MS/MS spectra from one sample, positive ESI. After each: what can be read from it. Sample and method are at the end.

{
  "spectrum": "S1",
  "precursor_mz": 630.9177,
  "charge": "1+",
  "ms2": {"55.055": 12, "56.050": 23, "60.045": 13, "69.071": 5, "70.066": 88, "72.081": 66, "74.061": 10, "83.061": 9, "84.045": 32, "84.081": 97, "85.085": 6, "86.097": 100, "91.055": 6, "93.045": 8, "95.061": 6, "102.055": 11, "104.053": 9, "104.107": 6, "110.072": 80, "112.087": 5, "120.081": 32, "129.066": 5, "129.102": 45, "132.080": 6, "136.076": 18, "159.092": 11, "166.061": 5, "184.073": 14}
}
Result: Small ions: 159.092 C10H11N2+, 136.076 C8H10NO+, 129.066 C5H9N2O2+, 120.081 C8H10N+, 112.087 C5H10N3+, 110.072 C5H8N3+, 104.107 C5H14NO+, 102.055 C4H8NO2+, 95.061 C5H7N2+, 93.045 C5H5N2+, 91.055 C7H7+, 86.097 C5H12N+, 84.081 C5H10N+, 84.045 C4H6NO+, 83.061 C4H7N2+, 74.061 C3H8NO+, 72.081 C4H10N+, 70.066 C4H8N+, 69.071 C5H9+, 60.045 C2H6NO+, 56.050 C3H6N+, 55.055 C4H7+. Possible markers: 136.076 (tyrosine immonium), 120.081 (phenylalanine immonium), 110.072 (histidine immonium). No confident formula. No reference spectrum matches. Elutes at 2.6 min.

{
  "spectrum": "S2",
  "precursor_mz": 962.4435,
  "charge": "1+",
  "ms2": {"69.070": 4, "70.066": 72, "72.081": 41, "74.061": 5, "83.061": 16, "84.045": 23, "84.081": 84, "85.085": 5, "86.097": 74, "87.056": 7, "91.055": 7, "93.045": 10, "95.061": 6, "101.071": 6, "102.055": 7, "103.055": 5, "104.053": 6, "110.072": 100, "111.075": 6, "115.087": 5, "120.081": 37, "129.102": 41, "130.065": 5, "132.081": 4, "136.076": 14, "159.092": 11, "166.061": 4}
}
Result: Small ions: 159.092 C10H11N2+, 136.076 C8H10NO+, 130.065 C9H8N+, 120.081 C8H10N+, 110.072 C5H8N3+, 102.055 C4H8NO2+, 101.071 C4H9N2O+, 95.061 C5H7N2+, 93.045 C5H5N2+, 91.055 C7H7+, 87.056 C3H7N2O+, 86.097 C5H12N+, 84.081 C5H10N+, 84.045 C4H6NO+, 83.061 C4H7N2+, 74.061 C3H8NO+, 72.081 C4H10N+, 70.066 C4H8N+. Possible markers: 120.081 (phenylalanine immonium), 110.072 (histidine immonium), 86.097 (leucine or isoleucine immonium). No confident formula. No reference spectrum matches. Elutes at 2.5 min.

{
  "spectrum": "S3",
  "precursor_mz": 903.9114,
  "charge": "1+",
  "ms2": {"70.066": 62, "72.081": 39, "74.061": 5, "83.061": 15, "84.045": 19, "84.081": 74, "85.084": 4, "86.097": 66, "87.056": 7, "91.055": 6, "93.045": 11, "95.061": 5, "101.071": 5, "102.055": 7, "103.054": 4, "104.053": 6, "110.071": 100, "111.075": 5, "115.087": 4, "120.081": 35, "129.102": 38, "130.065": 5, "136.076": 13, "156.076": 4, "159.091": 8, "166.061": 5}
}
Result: Small ions: 159.091 C10H11N2+, 136.076 C8H10NO+, 130.065 C9H8N+, 120.081 C8H10N+, 110.071 C5H8N3+, 102.055 C4H8NO2+, 101.071 C4H9N2O+, 95.061 C5H7N2+, 93.045 C5H5N2+, 91.055 C7H7+, 87.056 C3H7N2O+, 86.097 C5H12N+, 84.081 C5H10N+, 84.045 C4H6NO+, 83.061 C4H7N2+, 74.061 C3H8NO+, 72.081 C4H10N+, 70.066 C4H8N+. Possible markers: 120.081 (phenylalanine immonium), 110.071 (histidine immonium), 86.097 (leucine or isoleucine immonium). No confident formula. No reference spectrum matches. Elutes at 2.5 min.

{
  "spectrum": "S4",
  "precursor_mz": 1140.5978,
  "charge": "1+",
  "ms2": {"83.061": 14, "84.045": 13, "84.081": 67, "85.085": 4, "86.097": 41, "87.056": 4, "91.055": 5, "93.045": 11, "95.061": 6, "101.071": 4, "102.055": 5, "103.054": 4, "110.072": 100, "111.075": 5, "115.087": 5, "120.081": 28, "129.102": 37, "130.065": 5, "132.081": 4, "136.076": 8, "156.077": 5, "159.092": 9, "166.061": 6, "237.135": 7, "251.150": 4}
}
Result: Small ions: 159.092 C10H11N2+, 130.065 C9H8N+, 120.081 C8H10N+, 110.072 C5H8N3+, 95.061 C5H7N2+, 93.045 C5H5N2+, 86.097 C5H12N+, 84.081 C5H10N+, 84.045 C4H6NO+, 83.061 C4H7N2+. Possible markers: 120.081 (phenylalanine immonium), 110.072 (histidine immonium), 86.097 (leucine or isoleucine immonium). No confident formula. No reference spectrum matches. Elutes at 2.5 min.

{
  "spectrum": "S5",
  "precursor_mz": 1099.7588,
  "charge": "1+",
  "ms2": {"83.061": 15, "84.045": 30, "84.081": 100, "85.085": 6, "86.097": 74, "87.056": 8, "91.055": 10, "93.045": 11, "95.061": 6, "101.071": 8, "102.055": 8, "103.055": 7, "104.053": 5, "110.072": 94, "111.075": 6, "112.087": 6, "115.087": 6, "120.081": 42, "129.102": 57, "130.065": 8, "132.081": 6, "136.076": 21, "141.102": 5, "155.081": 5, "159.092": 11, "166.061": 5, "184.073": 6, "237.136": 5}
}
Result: Small ions: 159.092 C10H11N2+, 132.081 C9H10N+, 130.065 C9H8N+, 120.081 C8H10N+, 115.087 C5H11N2O+, 112.087 C5H10N3+, 110.072 C5H8N3+, 103.055 C8H7+, 102.055 C4H8NO2+, 101.071 C4H9N2O+, 95.061 C5H7N2+, 93.045 C5H5N2+, 91.055 C7H7+, 87.056 C3H7N2O+, 86.097 C5H12N+, 84.081 C5H10N+, 84.045 C4H6NO+, 83.061 C4H7N2+. Possible markers: 120.081 (phenylalanine immonium), 110.072 (histidine immonium), 84.081 (lysine or pipecolate immonium). No confident formula. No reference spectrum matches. Elutes at 2.6 min.

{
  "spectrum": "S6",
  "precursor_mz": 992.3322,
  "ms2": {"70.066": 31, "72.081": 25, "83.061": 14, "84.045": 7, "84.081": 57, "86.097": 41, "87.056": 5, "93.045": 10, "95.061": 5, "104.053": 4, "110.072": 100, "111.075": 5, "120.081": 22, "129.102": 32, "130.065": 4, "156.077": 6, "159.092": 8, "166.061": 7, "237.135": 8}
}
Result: Small ions: 159.092 C10H11N2+, 156.077 C6H10N3O2+, 120.081 C8H10N+, 110.072 C5H8N3+, 95.061 C5H7N2+, 93.045 C5H5N2+, 87.056 C3H7N2O+, 86.097 C5H12N+, 84.081 C5H10N+, 84.045 C4H6NO+, 83.061 C4H7N2+, 72.081 C4H10N+, 70.066 C4H8N+. Possible markers: 120.081 (phenylalanine immonium), 110.072 (histidine immonium), 86.097 (leucine or isoleucine immonium). No confident formula. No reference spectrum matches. Elutes at 2.5 min.

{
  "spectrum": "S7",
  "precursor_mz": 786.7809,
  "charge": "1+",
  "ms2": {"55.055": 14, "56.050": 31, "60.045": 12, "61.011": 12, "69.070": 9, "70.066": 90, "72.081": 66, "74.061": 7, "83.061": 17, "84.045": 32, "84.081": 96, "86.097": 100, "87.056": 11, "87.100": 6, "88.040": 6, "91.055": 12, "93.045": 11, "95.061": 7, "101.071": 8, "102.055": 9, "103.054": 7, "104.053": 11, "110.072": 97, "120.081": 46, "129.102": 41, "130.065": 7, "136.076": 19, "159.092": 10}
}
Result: Small ions: 159.092 C10H11N2+, 130.065 C9H8N+, 120.081 C8H10N+, 110.072 C5H8N3+, 103.054 C8H7+, 102.055 C4H8NO2+, 101.071 C4H9N2O+, 95.061 C5H7N2+, 93.045 C5H5N2+, 91.055 C7H7+, 88.040 C3H6NO2+, 87.056 C3H7N2O+, 86.097 C5H12N+, 84.081 C5H10N+, 84.045 C4H6NO+, 83.061 C4H7N2+, 74.061 C3H8NO+, 72.081 C4H10N+, 70.066 C4H8N+, 69.070 C5H9+, 60.045 C2H6NO+, 56.050 C3H6N+, 55.055 C4H7+. Possible markers: 120.081 (phenylalanine immonium), 110.072 (histidine immonium), 84.081 (lysine or pipecolate immonium). No confident formula. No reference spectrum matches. Elutes at 2.5 min.

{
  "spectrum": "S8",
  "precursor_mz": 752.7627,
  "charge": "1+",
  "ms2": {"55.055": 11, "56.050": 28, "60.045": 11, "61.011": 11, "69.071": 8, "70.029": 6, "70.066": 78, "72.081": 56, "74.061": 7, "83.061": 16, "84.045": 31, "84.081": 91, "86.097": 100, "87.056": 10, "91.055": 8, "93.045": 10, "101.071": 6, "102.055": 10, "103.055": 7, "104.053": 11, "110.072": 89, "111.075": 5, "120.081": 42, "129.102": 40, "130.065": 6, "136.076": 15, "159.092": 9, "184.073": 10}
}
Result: Small ions: 159.092 C10H11N2+, 130.065 C9H8N+, 120.081 C8H10N+, 110.072 C5H8N3+, 103.055 C8H7+, 102.055 C4H8NO2+, 101.071 C4H9N2O+, 93.045 C5H5N2+, 91.055 C7H7+, 87.056 C3H7N2O+, 86.097 C5H12N+, 84.081 C5H10N+, 84.045 C4H6NO+, 83.061 C4H7N2+, 74.061 C3H8NO+, 72.081 C4H10N+, 70.066 C4H8N+, 70.029 C3H4NO+, 69.071 C5H9+, 60.045 C2H6NO+, 56.050 C3H6N+, 55.055 C4H7+. Possible markers: 120.081 (phenylalanine immonium), 110.072 (histidine immonium), 84.081 (lysine or pipecolate immonium). No confident formula. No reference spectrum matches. Elutes at 2.5 min.

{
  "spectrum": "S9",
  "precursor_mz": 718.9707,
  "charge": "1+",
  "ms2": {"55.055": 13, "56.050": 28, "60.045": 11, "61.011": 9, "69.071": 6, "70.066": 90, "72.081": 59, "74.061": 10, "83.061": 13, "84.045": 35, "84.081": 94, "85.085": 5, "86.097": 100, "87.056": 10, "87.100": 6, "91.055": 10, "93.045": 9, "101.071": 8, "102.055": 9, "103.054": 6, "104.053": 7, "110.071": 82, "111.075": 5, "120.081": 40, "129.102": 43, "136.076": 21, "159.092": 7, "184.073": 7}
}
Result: Small ions: 159.092 C10H11N2+, 120.081 C8H10N+, 110.071 C5H8N3+, 103.054 C8H7+, 102.055 C4H8NO2+, 101.071 C4H9N2O+, 93.045 C5H5N2+, 91.055 C7H7+, 87.056 C3H7N2O+, 86.097 C5H12N+, 84.081 C5H10N+, 84.045 C4H6NO+, 83.061 C4H7N2+, 74.061 C3H8NO+, 72.081 C4H10N+, 70.066 C4H8N+, 69.071 C5H9+, 60.045 C2H6NO+, 56.050 C3H6N+, 55.055 C4H7+. Possible markers: 120.081 (phenylalanine immonium), 110.071 (histidine immonium), 84.081 (lysine or pipecolate immonium). No confident formula. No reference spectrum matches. Elutes at 2.6 min.

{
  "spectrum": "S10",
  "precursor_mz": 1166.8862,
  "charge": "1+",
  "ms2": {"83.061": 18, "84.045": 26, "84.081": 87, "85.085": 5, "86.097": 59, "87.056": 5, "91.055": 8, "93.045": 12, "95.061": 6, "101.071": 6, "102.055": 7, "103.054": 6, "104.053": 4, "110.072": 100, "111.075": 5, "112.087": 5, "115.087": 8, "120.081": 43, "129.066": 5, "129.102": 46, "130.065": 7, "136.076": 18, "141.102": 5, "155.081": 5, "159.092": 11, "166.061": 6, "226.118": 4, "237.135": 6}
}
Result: Small ions: 159.092 C10H11N2+, 130.065 C9H8N+, 129.066 C5H9N2O2+, 120.081 C8H10N+, 115.087 C5H11N2O+, 110.072 C5H8N3+, 103.054 C8H7+, 102.055 C4H8NO2+, 101.071 C4H9N2O+, 95.061 C5H7N2+, 93.045 C5H5N2+, 91.055 C7H7+, 86.097 C5H12N+, 84.081 C5H10N+, 84.045 C4H6NO+, 83.061 C4H7N2+. Possible markers: 120.081 (phenylalanine immonium), 110.072 (histidine immonium), 86.097 (leucine or isoleucine immonium). No confident formula. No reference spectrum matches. Elutes at 2.5 min.

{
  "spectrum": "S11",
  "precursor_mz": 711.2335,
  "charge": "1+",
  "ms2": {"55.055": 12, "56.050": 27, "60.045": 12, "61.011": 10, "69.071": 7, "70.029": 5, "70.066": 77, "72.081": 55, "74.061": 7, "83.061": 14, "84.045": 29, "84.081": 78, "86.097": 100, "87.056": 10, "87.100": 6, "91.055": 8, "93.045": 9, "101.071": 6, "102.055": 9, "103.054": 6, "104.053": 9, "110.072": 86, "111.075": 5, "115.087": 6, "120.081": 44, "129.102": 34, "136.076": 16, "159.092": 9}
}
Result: Small ions: 159.092 C10H11N2+, 136.076 C8H10NO+, 120.081 C8H10N+, 115.087 C5H11N2O+, 110.072 C5H8N3+, 103.054 C8H7+, 102.055 C4H8NO2+, 101.071 C4H9N2O+, 93.045 C5H5N2+, 91.055 C7H7+, 87.056 C3H7N2O+, 86.097 C5H12N+, 84.081 C5H10N+, 84.045 C4H6NO+, 83.061 C4H7N2+, 74.061 C3H8NO+, 72.081 C4H10N+, 70.066 C4H8N+, 70.029 C3H4NO+, 69.071 C5H9+, 60.045 C2H6NO+, 56.050 C3H6N+, 55.055 C4H7+. Possible markers: 136.076 (tyrosine immonium), 120.081 (phenylalanine immonium), 110.072 (histidine immonium). Candidate ion formulas, none certain: C30H39N4O16+ (score 0.09, explains 94%). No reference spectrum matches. Elutes at 2.5 min.

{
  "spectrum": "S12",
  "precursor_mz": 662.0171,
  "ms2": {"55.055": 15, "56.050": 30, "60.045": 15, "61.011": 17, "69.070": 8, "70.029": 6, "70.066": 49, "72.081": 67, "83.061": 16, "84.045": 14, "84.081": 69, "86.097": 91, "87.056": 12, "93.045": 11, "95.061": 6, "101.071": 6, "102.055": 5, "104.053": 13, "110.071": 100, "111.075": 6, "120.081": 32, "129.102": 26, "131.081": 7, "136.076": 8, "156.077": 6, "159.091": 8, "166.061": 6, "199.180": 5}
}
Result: Small ions: 159.091 C10H11N2+, 156.077 C6H10N3O2+, 131.081 C5H11N2O2+, 120.081 C8H10N+, 110.071 C5H8N3+, 102.055 C4H8NO2+, 101.071 C4H9N2O+, 95.061 C5H7N2+, 93.045 C5H5N2+, 87.056 C3H7N2O+, 86.097 C5H12N+, 84.081 C5H10N+, 84.045 C4H6NO+, 83.061 C4H7N2+, 72.081 C4H10N+, 70.066 C4H8N+, 70.029 C3H4NO+, 69.070 C5H9+, 60.045 C2H6NO+, 56.050 C3H6N+, 55.055 C4H7+. Possible markers: 120.081 (phenylalanine immonium), 110.071 (histidine immonium), 86.097 (leucine or isoleucine immonium). No confident formula. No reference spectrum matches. Elutes at 2.5 min.

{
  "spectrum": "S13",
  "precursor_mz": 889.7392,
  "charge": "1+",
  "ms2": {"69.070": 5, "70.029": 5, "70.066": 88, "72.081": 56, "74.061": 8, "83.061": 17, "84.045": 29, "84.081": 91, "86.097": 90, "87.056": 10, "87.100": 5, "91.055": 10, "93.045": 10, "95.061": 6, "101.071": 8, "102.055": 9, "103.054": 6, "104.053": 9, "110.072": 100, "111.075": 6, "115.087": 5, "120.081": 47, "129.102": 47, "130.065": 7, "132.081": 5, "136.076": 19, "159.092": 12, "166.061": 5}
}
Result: Small ions: 159.092 C10H11N2+, 132.081 C9H10N+, 130.065 C9H8N+, 120.081 C8H10N+, 115.087 C5H11N2O+, 110.072 C5H8N3+, 103.054 C8H7+, 102.055 C4H8NO2+, 101.071 C4H9N2O+, 95.061 C5H7N2+, 93.045 C5H5N2+, 91.055 C7H7+, 87.056 C3H7N2O+, 86.097 C5H12N+, 84.081 C5H10N+, 84.045 C4H6NO+, 83.061 C4H7N2+, 74.061 C3H8NO+, 72.081 C4H10N+, 70.066 C4H8N+, 70.029 C3H4NO+, 69.070 C5H9+. Possible markers: 120.081 (phenylalanine immonium), 110.072 (histidine immonium), 84.081 (lysine or pipecolate immonium). No confident formula. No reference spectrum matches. Elutes at 2.5 min.

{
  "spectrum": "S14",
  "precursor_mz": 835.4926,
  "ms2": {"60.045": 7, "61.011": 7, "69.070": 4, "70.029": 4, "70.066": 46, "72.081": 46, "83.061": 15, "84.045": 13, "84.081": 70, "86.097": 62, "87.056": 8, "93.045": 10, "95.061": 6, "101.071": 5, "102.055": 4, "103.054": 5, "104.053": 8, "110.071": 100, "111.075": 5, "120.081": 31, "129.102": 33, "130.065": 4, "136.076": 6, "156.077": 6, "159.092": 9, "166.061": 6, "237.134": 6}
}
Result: Small ions: 159.092 C10H11N2+, 156.077 C6H10N3O2+, 120.081 C8H10N+, 110.071 C5H8N3+, 95.061 C5H7N2+, 93.045 C5H5N2+, 87.056 C3H7N2O+, 86.097 C5H12N+, 84.081 C5H10N+, 84.045 C4H6NO+, 83.061 C4H7N2+, 72.081 C4H10N+, 70.066 C4H8N+, 60.045 C2H6NO+. Possible markers: 120.081 (phenylalanine immonium), 110.071 (histidine immonium), 86.097 (leucine or isoleucine immonium). No confident formula. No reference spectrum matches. Elutes at 2.5 min.

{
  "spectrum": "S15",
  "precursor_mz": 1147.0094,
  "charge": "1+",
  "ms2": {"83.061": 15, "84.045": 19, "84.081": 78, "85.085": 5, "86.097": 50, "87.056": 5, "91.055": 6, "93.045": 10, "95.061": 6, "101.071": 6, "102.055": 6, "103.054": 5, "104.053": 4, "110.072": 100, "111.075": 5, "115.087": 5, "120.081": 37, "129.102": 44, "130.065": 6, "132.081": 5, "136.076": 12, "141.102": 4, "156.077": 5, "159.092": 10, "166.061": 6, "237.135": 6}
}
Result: Small ions: 159.092 C10H11N2+, 156.077 C6H10N3O2+, 132.081 C9H10N+, 130.065 C9H8N+, 120.081 C8H10N+, 115.087 C5H11N2O+, 110.072 C5H8N3+, 102.055 C4H8NO2+, 101.071 C4H9N2O+, 95.061 C5H7N2+, 93.045 C5H5N2+, 91.055 C7H7+, 86.097 C5H12N+, 84.081 C5H10N+, 84.045 C4H6NO+, 83.061 C4H7N2+. Possible markers: 120.081 (phenylalanine immonium), 110.072 (histidine immonium), 86.097 (leucine or isoleucine immonium). No confident formula. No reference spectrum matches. Elutes at 2.5 min.

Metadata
Species: Golden Syrian hamster
Acquired on: Q Exactive Plus
Treatment: no antibiotics
Method: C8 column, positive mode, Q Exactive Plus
Health: infected with Leishmania donovani
Material: spleen
Title: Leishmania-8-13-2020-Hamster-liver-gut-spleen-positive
